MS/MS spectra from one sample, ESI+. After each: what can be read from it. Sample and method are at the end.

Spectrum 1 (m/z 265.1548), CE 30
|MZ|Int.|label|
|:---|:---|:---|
|72.081|4|C4H10N+|
|120.081|100|C8H10N+|
|219.149|4|C13H19N2O+ (loss of CH2O2)|
|265.155|19|C14H21N2O3+ precursor|
What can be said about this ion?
Likely Phenylalanylvaline, CC(C)C(NC(=O)C(N)Cc1ccccc1)C(=O)O or a close isomer (C14H20N2O3, [M+H]+). Likely class: Carboxylic acids and derivatives. (p = 0.81). Retention time: 333 s.
Structure candidates for C14H20N2O3 [M+H]+, most likely first: Phenylalanylvaline, CC(C)C(NC(=O)C(N)Cc1ccccc1)C(=O)O: 81% | none of these: 19%

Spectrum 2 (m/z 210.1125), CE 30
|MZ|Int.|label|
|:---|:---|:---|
|56.005|2||
|69.070|3|C5H9+|
|79.889|1||
|84.025|1||
|96.045|20|C5H6NO+|
|116.966|3||
|126.950|3||
|144.961|10||
|167.977|2||
|192.103|2|C11H14NO2+ (loss of H2O)|
|210.113|100|C11H16NO3+ precursor|
Annotation?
Ion formula probably C11H16NO3+. This spectrum alone may not be enough to confirm it. (p = 0.84). Retention time: 335 s.

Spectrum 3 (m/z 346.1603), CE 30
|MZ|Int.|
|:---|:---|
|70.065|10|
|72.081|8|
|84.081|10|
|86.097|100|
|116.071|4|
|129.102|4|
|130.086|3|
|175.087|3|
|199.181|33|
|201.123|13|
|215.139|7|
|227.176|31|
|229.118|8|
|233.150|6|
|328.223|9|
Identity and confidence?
Ranked ion formulas (unconfirmed): C14H24N3O7+ (score 0.09, explains 92%). By mass alone: 86.097 C5H12N+, 84.081 C5H10N+, 72.081 C4H10N+, 70.065 C4H8N+. Possible markers: 86.097 (leucine or isoleucine immonium). The spectrum may be mixed. Retention time: 338 s.

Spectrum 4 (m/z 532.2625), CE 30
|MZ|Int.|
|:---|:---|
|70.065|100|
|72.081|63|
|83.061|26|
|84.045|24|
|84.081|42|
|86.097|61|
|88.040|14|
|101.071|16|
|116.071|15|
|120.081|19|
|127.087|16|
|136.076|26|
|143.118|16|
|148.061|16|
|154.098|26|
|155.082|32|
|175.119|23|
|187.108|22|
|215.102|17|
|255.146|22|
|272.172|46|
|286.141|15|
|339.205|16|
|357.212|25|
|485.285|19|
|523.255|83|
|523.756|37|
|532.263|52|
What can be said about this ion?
By mass alone: 155.082 C7H11N2O2+, 154.098 C7H12N3O+, 148.061 C5H10NO4+, 143.118 C7H15N2O+, 136.076 C8H10NO+, 127.087 C6H11N2O+, 120.081 C8H10N+, 116.071 C5H10NO2+, 101.071 C4H9N2O+, 88.040 C3H6NO2+, 86.097 C5H12N+, 84.081 C5H10N+, 84.045 C4H6NO+, 83.061 C4H7N2+, 72.081 C4H10N+, 70.065 C4H8N+. Possible markers: 136.076 (tyrosine immonium), 120.081 (phenylalanine immonium), 86.097 (leucine or isoleucine immonium). Retention time: 338 s.

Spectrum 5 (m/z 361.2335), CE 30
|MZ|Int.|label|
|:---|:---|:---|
|56.050|10|C3H6N+|
|64.906|6||
|65.053|5||
|70.065|66|C4H8N+|
|72.081|34|C4H10N+|
|73.065|7|C4H9O+|
|84.045|14|C4H6NO+|
|84.081|82|C5H10N+|
|86.097|68|C5H12N+|
|102.055|11|C4H8NO2+|
|110.072|13||
|116.071|13|C5H10NO2+|
|120.081|25|C8H10N+|
|129.102|45|C6H13N2O+|
|130.086|31|C6H12NO2+|
|136.076|33|C8H10NO+|
|143.117|10|C7H15N2O+|
|147.114|8||
|181.049|9|C9H9O4+|
|187.108|32|C8H15N2O3+|
|247.108|16||
|259.118|8|C12H19O6+|
|265.119|7||
|293.863|6||
|301.213|20|C15H29N2O4+ (loss of C2H4O2)|
|315.203|14||
|361.234|100|C17H33N2O6+ precursor|
Which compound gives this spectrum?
Ion formula probably C17H33N2O6+. (p = 0.54). Retention time: 339 s.

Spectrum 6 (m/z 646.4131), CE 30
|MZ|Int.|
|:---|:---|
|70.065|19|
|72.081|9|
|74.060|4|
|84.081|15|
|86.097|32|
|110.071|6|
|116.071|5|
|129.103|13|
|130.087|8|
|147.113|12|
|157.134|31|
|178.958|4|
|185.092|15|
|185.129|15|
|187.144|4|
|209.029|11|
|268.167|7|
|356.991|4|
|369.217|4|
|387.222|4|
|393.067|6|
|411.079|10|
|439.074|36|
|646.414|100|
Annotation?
By mass alone: 157.134 C8H17N2O+, 147.113 C6H15N2O2+, 130.087 C6H12NO2+, 129.103 C6H13N2O+, 116.071 C5H10NO2+, 110.071 C5H8N3+, 86.097 C5H12N+, 84.081 C5H10N+, 74.060 C3H8NO+, 72.081 C4H10N+, 70.065 C4H8N+. Possible markers: 110.071 (histidine immonium), 86.097 (leucine or isoleucine immonium), 84.081 (lysine or pipecolate immonium). Retention time: 342 s.

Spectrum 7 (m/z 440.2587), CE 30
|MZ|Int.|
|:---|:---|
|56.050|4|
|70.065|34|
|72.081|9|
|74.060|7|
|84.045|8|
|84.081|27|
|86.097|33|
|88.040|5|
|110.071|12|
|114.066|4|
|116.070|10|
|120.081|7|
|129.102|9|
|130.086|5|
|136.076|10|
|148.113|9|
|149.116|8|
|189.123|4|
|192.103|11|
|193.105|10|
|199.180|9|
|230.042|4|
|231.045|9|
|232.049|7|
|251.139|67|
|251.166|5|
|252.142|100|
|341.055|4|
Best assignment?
Ranked ion formulas (unconfirmed): C22H38N3O4S+ (score 0.09, explains 100%). By mass alone: 148.113 C10H14N+, 136.076 C8H10NO+, 129.102 C6H13N2O+, 120.081 C8H10N+, 116.070 C5H10NO2+, 110.071 C5H8N3+, 88.040 C3H6NO2+, 86.097 C5H12N+, 84.081 C5H10N+, 84.045 C4H6NO+, 74.060 C3H8NO+, 72.081 C4H10N+, 70.065 C4H8N+. Possible markers: 86.097 (leucine or isoleucine immonium), 84.081 (lysine or pipecolate immonium), 70.065 (proline immonium). Retention time: 342 s.

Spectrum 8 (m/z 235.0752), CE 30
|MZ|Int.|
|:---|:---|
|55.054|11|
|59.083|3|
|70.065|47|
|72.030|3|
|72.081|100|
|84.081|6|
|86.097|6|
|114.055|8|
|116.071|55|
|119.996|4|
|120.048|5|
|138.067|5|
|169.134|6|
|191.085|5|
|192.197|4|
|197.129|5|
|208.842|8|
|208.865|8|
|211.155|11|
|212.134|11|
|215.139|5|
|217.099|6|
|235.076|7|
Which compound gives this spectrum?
Ranked ion formulas (unconfirmed): C8H15N2O4S+ (score 0.22, explains 62%). By mass alone: 116.071 C5H10NO2+, 114.055 C5H8NO2+, 86.097 C5H12N+, 84.081 C5H10N+, 72.081 C4H10N+, 70.065 C4H8N+, 55.054 C4H7+. Possible markers: 70.065 (proline immonium). Retention time: 342 s.

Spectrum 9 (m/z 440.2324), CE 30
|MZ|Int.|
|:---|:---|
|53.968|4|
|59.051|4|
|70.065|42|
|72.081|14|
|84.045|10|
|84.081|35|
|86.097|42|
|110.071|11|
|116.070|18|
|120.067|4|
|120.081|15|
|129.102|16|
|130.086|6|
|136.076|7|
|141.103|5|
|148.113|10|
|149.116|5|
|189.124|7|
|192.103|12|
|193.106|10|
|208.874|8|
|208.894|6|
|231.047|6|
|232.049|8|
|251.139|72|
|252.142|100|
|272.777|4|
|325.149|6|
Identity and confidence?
By mass alone: 136.076 C8H10NO+, 130.086 C6H12NO2+, 129.102 C6H13N2O+, 120.081 C8H10N+, 116.070 C5H10NO2+, 110.071 C5H8N3+, 86.097 C5H12N+, 84.081 C5H10N+, 84.045 C4H6NO+, 72.081 C4H10N+, 70.065 C4H8N+. Possible markers: 120.081 (phenylalanine immonium), 86.097 (leucine or isoleucine immonium), 84.081 (lysine or pipecolate immonium). Retention time: 342 s.

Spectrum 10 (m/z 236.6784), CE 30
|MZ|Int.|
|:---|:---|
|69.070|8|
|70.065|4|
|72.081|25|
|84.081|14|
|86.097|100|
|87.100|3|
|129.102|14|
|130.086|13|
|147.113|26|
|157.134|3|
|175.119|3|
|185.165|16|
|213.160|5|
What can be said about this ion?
No confident match or formula. Retention time: 343 s.

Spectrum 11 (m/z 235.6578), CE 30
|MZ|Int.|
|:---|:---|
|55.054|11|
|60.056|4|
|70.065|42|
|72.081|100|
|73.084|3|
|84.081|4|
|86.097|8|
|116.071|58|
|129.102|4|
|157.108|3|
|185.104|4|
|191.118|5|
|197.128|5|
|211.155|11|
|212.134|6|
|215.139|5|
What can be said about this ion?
No annotation. Retention time: 343 s.

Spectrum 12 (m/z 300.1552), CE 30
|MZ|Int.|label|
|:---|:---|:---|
|70.029|6|C3H4NO+|
|70.065|18|C4H8N+|
|72.081|7|C4H10N+|
|84.045|6|C4H6NO+|
|84.081|13|C5H10N+|
|86.097|53|C5H12N+|
|89.060|8|C4H9O2+|
|96.045|5|C5H6NO+|
|99.056|4|C4H7N2O+|
|110.071|6|C5H8N3+|
|113.071|53|C5H9N2O+|
|116.071|14|C5H10NO2+|
|129.102|5|C6H13N2O+|
|138.078|3||
|141.066|79|C6H9N2O2+|
|155.118|4||
|157.134|5|C8H17N2O+|
|169.061|43|C7H9N2O3+|
|183.059|3||
|183.113|4|C9H15N2O2+|
|225.125|5||
|254.150|100|C12H20N3O3+ (loss of CH2O2)|
|282.145|12|C13H20N3O4+ (loss of H2O)|
|283.076|5||
|283.176|13||
|300.157|16|C13H22N3O5+ precursor|
Best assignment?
Composition C13H22N3O5+; not identified further. A better scan would help confirm this. (p = 0.97). Retention time: 343 s.

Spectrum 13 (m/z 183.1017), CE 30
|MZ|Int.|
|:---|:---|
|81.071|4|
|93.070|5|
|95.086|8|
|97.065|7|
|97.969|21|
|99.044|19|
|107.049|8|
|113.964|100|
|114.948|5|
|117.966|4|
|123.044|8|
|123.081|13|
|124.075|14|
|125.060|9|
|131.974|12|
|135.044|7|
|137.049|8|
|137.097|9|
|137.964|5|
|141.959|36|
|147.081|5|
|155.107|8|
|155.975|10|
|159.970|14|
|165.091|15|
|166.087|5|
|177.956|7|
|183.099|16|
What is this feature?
Ion formula probably C10H15O3+. This spectrum alone may not be enough to confirm it. Some main peaks are unassigned, so the spectrum may be mixed. Retention time: 344 s.

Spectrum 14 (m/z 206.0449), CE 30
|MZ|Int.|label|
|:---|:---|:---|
|67.882|19||
|73.028|32||
|82.910|22||
|86.097|26||
|119.068|20||
|132.044|34|C8H6NO+ (loss of C2H2O3)|
|146.027|21||
|160.039|100|C9H6NO2+ (loss of CH2O2)|
|160.097|28||
|162.055|48|C9H8NO2+ (loss of CO2)|
|164.034|28|C8H6NO3+ (loss of C2H2O)|
|178.050|60|C9H8NO3+ (loss of CO)|
|182.995|24||
|189.075|26||
|206.044|44|C10H8NO4+ precursor|
Best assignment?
Likely formula C10H7NO4 ([M+H]+, ion C10H8NO4+). (p = 0.86). Retention time: 344 s.

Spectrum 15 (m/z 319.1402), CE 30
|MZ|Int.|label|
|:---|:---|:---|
|70.065|4||
|72.081|4||
|84.045|3||
|84.081|5|C5H10N+|
|86.097|5|C5H12N+|
|87.055|3||
|116.050|6|C8H6N+|
|120.081|6|C8H10N+|
|130.065|9|C9H8N+|
|144.045|25|C9H6NO+|
|146.060|3||
|159.092|3||
|172.039|100|C10H6NO2+|
|188.071|21|C11H10NO2+|
|190.050|18|C10H8NO3+|
|205.097|6|C11H13N2O2+|
|243.076|4|C13H11N2O3+ (loss of C2H8N2O)|
|260.104|4|C13H14N3O3+ (loss of C2H5NO)|
|273.086|9|C14H13N2O4+ (loss of CH6N2)|
|284.103|4|C15H14N3O3+ (loss of H2O + NH3)|
|285.087|12||
|301.082|5||
|301.125|3||
|302.114|16|C15H16N3O4+ (loss of NH3)|
What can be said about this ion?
Tentatively Asn-Trp, NC(=O)CC(N)C(=O)NC(Cc1c[nH]c2ccccc12)C(=O)O or a related isomer (C15H18N4O4, [M+H]+). (p = 0.60). Retention time: 347 s.
Structure candidates for C15H18N4O4 [M+H]+, most likely first: Asn-Trp, NC(=O)CC(N)C(=O)NC(Cc1c[nH]c2ccccc12)C(=O)O: 60% | none of these: 40%

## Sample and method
Instrument: Thermo Q Exactive Orbitrap
Study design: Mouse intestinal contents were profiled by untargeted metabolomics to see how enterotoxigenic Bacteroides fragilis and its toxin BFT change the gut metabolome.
Run type: pooled QC
This injection: chromatography: Reversed phase; Thermo Hypersil GOLD aQ (100 x 2.1mm,1.9um); material: Feces
Title: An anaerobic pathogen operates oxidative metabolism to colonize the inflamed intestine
